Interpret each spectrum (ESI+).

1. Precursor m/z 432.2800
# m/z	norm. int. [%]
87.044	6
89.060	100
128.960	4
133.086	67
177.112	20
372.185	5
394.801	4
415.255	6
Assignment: Likely Nonaethylene glycol, OCCOCCOCCOCCOCCOCCOCCOCCOCCO (C18H38O10, [M+NH4]+). Class: Organooxygen compounds. Estimated probability 0.87. Retention 1.3 min.
Possible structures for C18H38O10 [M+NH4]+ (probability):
Nonaethylene glycol, OCCOCCOCCOCCOCCOCCOCCOCCOCCO 0.87
other 0.13
Peak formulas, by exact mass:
415.255: C18H39O10+ (NH3 lost)
177.112: C8H17O4+
133.086: C6H13O3+
89.060: C4H9O2+
87.044: C4H7O2+

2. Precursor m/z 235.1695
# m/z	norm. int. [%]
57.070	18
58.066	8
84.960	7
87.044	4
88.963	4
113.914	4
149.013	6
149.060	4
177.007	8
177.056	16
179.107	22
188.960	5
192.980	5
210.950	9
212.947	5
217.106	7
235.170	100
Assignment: Tentatively 3,5-Ditert-butyl-4-hydroxybenzaldehyde, CC(C)(C)c1cc(C=O)cc(C(C)(C)C)c1O or a related isomer (C15H22O2, [M+H]+). Retention 1.3 min.

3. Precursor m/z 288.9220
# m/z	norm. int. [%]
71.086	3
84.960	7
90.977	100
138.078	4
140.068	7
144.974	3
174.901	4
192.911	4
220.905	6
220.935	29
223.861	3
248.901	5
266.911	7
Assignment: Reads as inorganic or metal-containing ion. Estimated probability 0.80. Retention 1.4 min.

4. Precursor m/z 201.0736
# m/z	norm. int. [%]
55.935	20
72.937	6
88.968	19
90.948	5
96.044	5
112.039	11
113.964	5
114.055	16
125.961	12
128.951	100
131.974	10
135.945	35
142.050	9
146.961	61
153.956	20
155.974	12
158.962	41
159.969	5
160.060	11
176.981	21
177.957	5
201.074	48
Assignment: By mass alone: 142.050 C6H8NO3+. Retention 1.4 min.

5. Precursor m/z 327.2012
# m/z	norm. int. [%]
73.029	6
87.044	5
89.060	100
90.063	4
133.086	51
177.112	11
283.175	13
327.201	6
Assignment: Tentatively heptaethylene glycol, OCCOCCOCCOCCOCCOCCOCCO (C14H30O8, [M+H]+). Class: Organooxygen compounds. Estimated probability 0.59. Retention 1.4 min.
Possible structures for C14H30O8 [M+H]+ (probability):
heptaethylene glycol, OCCOCCOCCOCCOCCOCCOCCO 0.59
other 0.41
Peak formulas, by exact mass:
327.201: C14H31O8+ precursor
283.175: C12H27O7+ (C2H4O lost)
177.112: C8H17O4+
133.086: C6H13O3+
89.060: C4H9O2+
87.044: C4H7O2+
73.029: C3H5O2+

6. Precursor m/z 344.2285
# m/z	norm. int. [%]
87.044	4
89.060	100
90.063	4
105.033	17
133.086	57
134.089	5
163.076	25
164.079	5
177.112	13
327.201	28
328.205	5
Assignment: Likely heptaethylene glycol, OCCOCCOCCOCCOCCOCCOCCO (C14H30O8, [M+NH4]+). Class: Organooxygen compounds. Estimated probability 0.88. Retention 1.4 min.
Possible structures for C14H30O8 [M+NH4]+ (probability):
heptaethylene glycol, OCCOCCOCCOCCOCCOCCOCCO 0.88
other 0.12
Peak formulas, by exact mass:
327.201: C14H31O8+ (NH3 lost)
177.112: C8H17O4+
163.076: C10H11O2+
133.086: C6H13O3+
105.033: C7H5O+
89.060: C4H9O2+
87.044: C4H7O2+

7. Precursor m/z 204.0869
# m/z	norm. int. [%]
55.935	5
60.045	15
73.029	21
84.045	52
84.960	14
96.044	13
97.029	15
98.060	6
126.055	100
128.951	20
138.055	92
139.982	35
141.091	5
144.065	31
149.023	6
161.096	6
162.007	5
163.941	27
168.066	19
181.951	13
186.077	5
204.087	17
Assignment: Tentatively N-acetylglucosamine, CC(=O)NC1C(O)OC(CO)C(O)C1O or a related isomer (C8H15NO6, [M+H-H2O]+). Estimated probability 0.52. Retention 1.4 min.
Possible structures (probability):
N-acetylglucosamine, CC(=O)NC1C(O)OC(CO)C(O)C1O as [M+H-H2O]+ 0.10
N-Acetyl-glucopyranosylamine, CC(=O)NC1OC(CO)C(O)C(O)C1O as [M+H-H2O]+ 0.08
CC1=NC2C(O1)OC(CO)C(O)C2O as [M+H]+ 0.06
N-Acetyl-D-Mannosamine, CC(=O)NC(C=O)C(O)C(O)C(O)CO as [M+H-H2O]+ 0.04
other 0.72
Peak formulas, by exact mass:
204.087: C8H14NO5+ precursor
186.077: C8H12NO4+ (H2O lost)
168.066: C8H10NO3+ (2 H2O lost)
144.065: C6H10NO3+ (C2H4O2 lost)
138.055: C7H8NO2+ (CH6O3 lost)
126.055: C6H8NO2+ (C2H6O3 lost)
98.060: C5H8NO+
97.029: C5H5O2+
96.044: C5H6NO+
84.045: C4H6NO+
73.029: C3H5O2+
60.045: C2H6NO+

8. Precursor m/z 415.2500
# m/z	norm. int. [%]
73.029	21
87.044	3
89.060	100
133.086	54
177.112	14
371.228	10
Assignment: By mass alone: 89.060 C4H9O2+, 73.029 C3H5O2+. Formula candidates: C22H39O5S+ (77% of fragment height). Retention 1.4 min.

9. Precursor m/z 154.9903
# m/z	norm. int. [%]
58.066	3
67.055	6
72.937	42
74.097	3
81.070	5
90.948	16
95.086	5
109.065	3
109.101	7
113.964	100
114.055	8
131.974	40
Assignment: Reads as inorganic or metal-containing ion. Estimated probability 0.80. Retention 1.4 min.

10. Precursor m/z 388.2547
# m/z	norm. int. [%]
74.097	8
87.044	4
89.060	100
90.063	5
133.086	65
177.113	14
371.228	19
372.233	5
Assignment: Likely Octaethylene glycol, OCCOCCOCCOCCOCCOCCOCCOCCO (C16H34O9, [M+NH4]+). Class: Organooxygen compounds. Estimated probability 0.89. Retention 1.5 min.
Possible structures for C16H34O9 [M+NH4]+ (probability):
Octaethylene glycol, OCCOCCOCCOCCOCCOCCOCCOCCO 0.89
other 0.11
Peak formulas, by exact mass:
371.228: C16H35O9+ (NH3 lost)
177.113: C8H17O4+
133.086: C6H13O3+
89.060: C4H9O2+
87.044: C4H7O2+

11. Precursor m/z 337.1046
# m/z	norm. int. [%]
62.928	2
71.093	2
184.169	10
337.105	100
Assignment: Best ion formula, uncertain: C18H18NaO5+. Retention 1.5 min.

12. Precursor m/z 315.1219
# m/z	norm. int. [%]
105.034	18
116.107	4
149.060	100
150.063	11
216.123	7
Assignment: Likely Diethylene glycol dibenzoate, O=C(OCCOCCOC(=O)c1ccccc1)c1ccccc1 (C18H18O5, [M+H]+). Estimated probability 0.84. Retention 1.5 min.
Possible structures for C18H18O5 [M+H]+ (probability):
Diethylene glycol dibenzoate, O=C(OCCOCCOC(=O)c1ccccc1)c1ccccc1 0.84
other 0.16
Peak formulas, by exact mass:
149.060: C9H9O2+
105.034: C7H5O+ benzoyl

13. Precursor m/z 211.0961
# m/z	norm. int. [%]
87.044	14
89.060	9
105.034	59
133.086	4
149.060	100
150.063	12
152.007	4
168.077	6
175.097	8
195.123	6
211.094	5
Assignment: Tentatively 2-(2-Hydroxyethoxy)ethyl benzoate, O=C(OCCOCCO)c1ccccc1 or a related isomer (C11H14O4, [M+H]+). Class: Benzene and substituted derivatives. Estimated probability 0.52. Retention 1.5 min.
Possible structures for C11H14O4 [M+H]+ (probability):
2-(2-Hydroxyethoxy)ethyl benzoate, O=C(OCCOCCO)c1ccccc1 0.43
other 0.57
Peak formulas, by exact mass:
211.094: C11H15O4+ precursor
149.060: C9H9O2+ (C2H6O2 lost)
105.034: C7H5O+
89.060: C4H9O2+
87.044: C4H7O2+

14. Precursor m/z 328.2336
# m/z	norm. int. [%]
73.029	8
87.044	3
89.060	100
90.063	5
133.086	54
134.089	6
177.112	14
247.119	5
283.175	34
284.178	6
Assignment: Tentatively CCOCCOCCOCCOCCOCCOCCO (C14H30O7, [M+NH4]+). Class: Organooxygen compounds. Estimated probability 0.61. Retention 1.6 min.
Possible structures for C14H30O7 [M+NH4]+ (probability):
CCOCCOCCOCCOCCOCCOCCO 0.61
other 0.39
Peak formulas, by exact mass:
283.175: C12H27O7+ (C2H7N lost)
177.112: C8H17O4+
133.086: C6H13O3+
89.060: C4H9O2+
73.029: C3H5O2+

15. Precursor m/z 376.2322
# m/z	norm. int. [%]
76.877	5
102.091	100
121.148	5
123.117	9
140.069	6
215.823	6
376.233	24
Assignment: Formula candidates: C16H35NNaO7+ (69% of fragment height); C18H34NO7+ (58% of fragment height). The first would be C16H35NO7 as [M+Na]+. Assuming C16H35NNaO7+: assigned ions: 140.069 C5H11NNaO2+, 123.117 C9H15+, 102.091 C5H12NO+. Retention 1.6 min.

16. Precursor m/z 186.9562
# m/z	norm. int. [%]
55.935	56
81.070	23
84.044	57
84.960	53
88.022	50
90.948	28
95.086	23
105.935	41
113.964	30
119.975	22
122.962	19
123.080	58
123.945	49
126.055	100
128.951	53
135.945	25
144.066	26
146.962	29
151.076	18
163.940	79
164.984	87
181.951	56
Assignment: Reads as inorganic or metal-containing ion. Estimated probability 0.80. Retention 1.6 min.

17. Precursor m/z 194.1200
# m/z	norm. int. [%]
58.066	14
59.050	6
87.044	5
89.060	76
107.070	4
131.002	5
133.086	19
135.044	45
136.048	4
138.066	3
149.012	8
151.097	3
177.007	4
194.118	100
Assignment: Ion C11H16NO2+, likely [M+H]+ of C11H15NO2; structure open. Estimated probability 0.85. Retention 1.6 min.
Peak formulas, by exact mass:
194.118: C11H16NO2+ precursor
135.044: C8H7O2+ (C3H9N lost)
87.044: C4H7O2+
59.050: C3H7O+
58.066: C3H8N+

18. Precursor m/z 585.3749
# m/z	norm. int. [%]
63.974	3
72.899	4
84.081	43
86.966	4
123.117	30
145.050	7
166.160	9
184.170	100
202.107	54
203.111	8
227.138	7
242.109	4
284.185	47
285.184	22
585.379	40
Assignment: Best ion formula, uncertain: C30H53N2O9+. This scan alone may not settle the call. Estimated probability 0.71. Retention 1.6 min.
Possible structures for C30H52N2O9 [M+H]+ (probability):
CC1(C)CC(O)CC(C)(C)N1CCOC(=O)CCC(=O)OC1CC(C)(C)N(CCOC(=O)CCC(=O)O)C(C)(C)C1 (in silico) 0.10
other 0.90
Peak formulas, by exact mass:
585.379: C30H53N2O9+ precursor
285.184: C19H25O2+
284.185: C15H26NO4+
227.138: C11H19N2O3+
202.107: C9H16NO4+
184.170: C11H22NO+
166.160: C11H20N+
145.050: C6H9O4+
123.117: C9H15+
84.081: C5H10N+

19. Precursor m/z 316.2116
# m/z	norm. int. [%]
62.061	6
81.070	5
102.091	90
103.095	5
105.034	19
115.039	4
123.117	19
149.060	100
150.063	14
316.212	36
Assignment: Ion C16H30NO5+, likely [M+H]+ of C16H29NO5; structure open. Class: Fatty Acyls. Estimated probability 0.89. Retention 1.6 min.
Possible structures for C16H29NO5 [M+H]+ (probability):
COC(=O)CCC(=O)OCCN1C(C)(C)CC(O)CC1(C)C 0.21
COC(=O)CCC(=O)OC1CC(C)(C)N(CCO)C(C)(C)C1 (in silico) 0.06
other 0.73
Peak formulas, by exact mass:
316.212: C16H30NO5+ precursor
149.060: C9H9O2+
123.117: C9H15+
105.034: C7H5O+
102.091: C5H12NO+
81.070: C6H9+
62.061: C2H8NO+

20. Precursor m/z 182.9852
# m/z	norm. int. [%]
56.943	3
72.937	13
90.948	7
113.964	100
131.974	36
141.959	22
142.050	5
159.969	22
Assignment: Reads as inorganic or metal-containing ion. Estimated probability 0.80. Retention 1.6 min.

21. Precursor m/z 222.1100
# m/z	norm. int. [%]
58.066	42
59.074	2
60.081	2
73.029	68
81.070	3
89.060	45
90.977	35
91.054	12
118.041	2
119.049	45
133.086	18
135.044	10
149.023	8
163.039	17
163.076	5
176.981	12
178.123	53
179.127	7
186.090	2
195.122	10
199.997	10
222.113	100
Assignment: Ion C12H16NO3+, likely [M+H]+ of C12H15NO3; structure open. Estimated probability 0.88. Retention 1.7 min.
Peak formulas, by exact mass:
222.113: C12H16NO3+ precursor
178.123: C11H16NO+ (CO2 lost)
163.076: C10H11O2+ (C2H5NO lost)
163.039: C9H7O3+ (C3H9N lost)
149.023: C8H5O3+ (C4H11N lost)
135.044: C8H7O2+ (C4H9NO lost)
119.049: C8H7O+
91.054: C7H7+
73.029: C3H5O2+
58.066: C3H8N+

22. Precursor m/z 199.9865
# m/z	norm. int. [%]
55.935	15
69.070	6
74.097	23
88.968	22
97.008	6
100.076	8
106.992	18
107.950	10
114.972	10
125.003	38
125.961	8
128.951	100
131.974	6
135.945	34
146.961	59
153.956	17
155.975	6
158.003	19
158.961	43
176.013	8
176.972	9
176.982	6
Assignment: Reads as inorganic or metal-containing ion. Estimated probability 0.80. Retention 1.7 min.

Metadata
Instrument: Q Exactive
This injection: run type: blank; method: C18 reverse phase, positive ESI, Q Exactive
